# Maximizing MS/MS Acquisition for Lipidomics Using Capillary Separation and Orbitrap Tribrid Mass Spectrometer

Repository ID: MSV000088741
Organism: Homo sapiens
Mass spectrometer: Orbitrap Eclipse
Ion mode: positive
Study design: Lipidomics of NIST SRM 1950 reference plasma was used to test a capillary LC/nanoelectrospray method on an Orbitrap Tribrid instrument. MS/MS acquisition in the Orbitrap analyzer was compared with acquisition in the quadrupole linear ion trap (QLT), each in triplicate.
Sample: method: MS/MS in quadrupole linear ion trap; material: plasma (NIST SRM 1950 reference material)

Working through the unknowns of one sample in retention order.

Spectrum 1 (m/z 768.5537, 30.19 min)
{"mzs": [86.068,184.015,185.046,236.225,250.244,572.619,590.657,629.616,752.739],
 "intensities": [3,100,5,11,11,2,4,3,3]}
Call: C43H79NO8P+; most likely C43H78NO8P as [M+H]+. No structure assigned. Likely class: Glycerophospholipids. Confidence 0.74.
Peaks:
184.015: C7H7NO3P+

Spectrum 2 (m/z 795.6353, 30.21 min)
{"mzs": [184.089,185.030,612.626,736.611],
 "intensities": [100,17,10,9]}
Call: Tentatively the lipid SM 39:1;O2 (C44H89N2O6P, [M+Na]+). Another ion of the same compound would help confirm this. Confidence 0.70.
Peaks:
612.626: C39H82NO3+ (C5H7NNaO3P lost)

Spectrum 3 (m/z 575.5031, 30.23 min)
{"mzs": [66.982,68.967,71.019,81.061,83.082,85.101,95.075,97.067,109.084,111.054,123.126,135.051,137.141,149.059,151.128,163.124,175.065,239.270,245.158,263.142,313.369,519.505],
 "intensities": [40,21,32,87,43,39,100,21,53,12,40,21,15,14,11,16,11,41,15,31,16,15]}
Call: Formula: undetermined. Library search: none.

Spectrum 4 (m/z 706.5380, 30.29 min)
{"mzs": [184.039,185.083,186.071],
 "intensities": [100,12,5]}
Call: Tentatively the lipid PC 30:0 (C38H76NO8P, [M+H]+). Confidence 0.69.
Peaks:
184.039: C11H6NO2+
185.083: C12H11NO+•

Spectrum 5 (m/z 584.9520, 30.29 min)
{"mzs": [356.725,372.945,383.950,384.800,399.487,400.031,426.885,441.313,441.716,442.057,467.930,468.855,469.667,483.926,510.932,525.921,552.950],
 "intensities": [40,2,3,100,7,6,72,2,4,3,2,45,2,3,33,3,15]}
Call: Likely inorganic or metal-containing ion. Confidence 0.65.

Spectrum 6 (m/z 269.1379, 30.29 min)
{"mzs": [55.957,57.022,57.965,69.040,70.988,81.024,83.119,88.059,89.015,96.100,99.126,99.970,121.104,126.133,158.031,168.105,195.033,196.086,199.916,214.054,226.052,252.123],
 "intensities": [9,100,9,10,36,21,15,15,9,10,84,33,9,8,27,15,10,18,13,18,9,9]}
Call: Formula: undetermined. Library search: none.

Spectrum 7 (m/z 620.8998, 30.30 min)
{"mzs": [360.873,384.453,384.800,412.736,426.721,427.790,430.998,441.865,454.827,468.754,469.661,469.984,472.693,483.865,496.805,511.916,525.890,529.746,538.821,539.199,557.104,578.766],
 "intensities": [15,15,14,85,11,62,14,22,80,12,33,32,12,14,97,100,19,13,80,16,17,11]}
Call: Likely inorganic or metal-containing ion. Confidence 0.65.

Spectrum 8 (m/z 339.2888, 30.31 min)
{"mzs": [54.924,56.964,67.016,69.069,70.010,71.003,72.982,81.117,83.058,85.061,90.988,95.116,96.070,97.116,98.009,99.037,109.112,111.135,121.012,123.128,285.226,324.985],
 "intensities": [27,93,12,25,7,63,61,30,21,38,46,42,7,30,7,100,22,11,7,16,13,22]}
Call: Best ion formula, uncertain: C21H39O3+. A better scan would help confirm this. Some main peaks are unassigned, so the spectrum may be mixed.

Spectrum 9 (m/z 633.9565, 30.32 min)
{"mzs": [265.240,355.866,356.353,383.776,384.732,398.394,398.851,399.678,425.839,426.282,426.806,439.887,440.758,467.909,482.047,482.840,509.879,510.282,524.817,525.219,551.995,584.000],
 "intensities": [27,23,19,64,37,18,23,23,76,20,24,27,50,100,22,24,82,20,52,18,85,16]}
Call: Likely inorganic or metal-containing ion. Confidence 0.65.

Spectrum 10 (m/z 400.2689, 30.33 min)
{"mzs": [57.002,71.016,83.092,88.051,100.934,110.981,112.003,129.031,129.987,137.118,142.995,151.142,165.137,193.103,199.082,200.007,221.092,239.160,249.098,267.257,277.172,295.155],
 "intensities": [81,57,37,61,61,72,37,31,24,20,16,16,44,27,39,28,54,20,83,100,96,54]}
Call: Best ion formula, uncertain: C21H38NO6+. A better scan would help confirm this. Some main peaks are unassigned, so the spectrum may be mixed.

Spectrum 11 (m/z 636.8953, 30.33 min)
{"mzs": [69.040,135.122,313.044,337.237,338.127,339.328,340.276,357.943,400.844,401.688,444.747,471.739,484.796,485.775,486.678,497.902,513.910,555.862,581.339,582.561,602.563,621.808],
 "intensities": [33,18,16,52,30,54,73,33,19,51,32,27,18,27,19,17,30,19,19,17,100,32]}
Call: Likely inorganic or metal-containing ion. Confidence 0.65.

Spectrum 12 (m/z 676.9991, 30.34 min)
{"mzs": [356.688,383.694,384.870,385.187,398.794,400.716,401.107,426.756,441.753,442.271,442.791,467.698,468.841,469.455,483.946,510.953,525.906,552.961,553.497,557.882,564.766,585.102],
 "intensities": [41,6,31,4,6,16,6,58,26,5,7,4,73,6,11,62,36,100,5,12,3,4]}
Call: Likely inorganic or metal-containing ion. Confidence 0.65.

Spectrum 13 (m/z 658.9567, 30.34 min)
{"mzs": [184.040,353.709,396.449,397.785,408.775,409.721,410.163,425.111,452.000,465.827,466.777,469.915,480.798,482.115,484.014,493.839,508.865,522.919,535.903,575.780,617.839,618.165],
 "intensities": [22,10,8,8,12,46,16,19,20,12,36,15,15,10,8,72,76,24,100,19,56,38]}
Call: Likely inorganic or metal-containing ion. Confidence 0.65.

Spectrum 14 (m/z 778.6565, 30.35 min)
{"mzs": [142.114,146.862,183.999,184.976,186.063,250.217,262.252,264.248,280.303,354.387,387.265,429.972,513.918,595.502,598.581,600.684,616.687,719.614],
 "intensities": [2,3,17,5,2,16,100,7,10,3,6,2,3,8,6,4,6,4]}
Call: Probably HexCer 41:2;O2, C47H89NO8, as [M+H-H2O]+. Confidence 0.74.
Peaks:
183.999: C7H4O6+•
262.252: C18H32N+
719.614: C45H83O6+ (C2H5NO lost)

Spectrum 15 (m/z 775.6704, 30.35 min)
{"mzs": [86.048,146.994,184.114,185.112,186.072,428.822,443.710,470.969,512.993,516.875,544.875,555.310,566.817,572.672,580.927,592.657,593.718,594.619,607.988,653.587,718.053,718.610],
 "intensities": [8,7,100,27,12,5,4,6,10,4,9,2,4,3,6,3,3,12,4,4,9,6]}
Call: Best ion formula, uncertain: C44H92N2O6P+. A better scan would help confirm this.

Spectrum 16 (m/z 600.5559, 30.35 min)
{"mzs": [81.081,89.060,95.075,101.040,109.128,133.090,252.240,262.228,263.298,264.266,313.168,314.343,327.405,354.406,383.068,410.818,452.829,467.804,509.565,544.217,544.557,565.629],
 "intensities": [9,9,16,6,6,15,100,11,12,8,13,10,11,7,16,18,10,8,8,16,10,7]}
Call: Best ion formula, uncertain: C36H74NO5+. Some main peaks are unassigned, so the spectrum may be mixed.

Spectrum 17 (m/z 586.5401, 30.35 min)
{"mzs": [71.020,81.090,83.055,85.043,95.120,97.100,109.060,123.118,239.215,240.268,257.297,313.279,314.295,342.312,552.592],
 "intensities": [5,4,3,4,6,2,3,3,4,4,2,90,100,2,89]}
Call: Best ion formula, uncertain: C35H72NO5+.

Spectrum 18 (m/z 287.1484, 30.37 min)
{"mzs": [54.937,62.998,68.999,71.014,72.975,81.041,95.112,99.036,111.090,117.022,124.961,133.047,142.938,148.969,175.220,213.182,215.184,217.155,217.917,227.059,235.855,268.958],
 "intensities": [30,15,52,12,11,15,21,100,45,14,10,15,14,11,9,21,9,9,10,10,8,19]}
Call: Formula: undetermined. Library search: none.

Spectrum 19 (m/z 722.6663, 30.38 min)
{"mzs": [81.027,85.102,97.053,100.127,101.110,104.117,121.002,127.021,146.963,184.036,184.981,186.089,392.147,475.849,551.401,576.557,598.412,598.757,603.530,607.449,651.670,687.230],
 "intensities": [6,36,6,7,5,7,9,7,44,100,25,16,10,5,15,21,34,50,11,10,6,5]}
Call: Best ion formula, uncertain: C45H88NO5+.

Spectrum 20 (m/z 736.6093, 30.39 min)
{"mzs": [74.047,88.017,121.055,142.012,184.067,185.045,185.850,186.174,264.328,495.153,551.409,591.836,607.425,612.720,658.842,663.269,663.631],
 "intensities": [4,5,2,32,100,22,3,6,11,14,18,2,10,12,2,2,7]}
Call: Best ion formula, uncertain: C44H82NO7+. Some main peaks are unassigned, so the spectrum may be mixed.

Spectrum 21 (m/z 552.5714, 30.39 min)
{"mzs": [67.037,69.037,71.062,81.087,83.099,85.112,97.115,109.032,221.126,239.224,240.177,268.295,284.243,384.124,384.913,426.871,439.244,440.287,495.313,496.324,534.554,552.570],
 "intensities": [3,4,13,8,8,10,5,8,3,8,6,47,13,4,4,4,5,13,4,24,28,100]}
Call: Best ion formula, uncertain: C36H74NO2+.

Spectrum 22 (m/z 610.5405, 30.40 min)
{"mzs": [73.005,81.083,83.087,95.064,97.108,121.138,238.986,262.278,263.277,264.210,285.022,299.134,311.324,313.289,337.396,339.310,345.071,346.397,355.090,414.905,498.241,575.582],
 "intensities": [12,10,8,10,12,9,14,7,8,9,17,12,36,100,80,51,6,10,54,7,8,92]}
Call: Best ion formula, uncertain: C37H72NO5+.
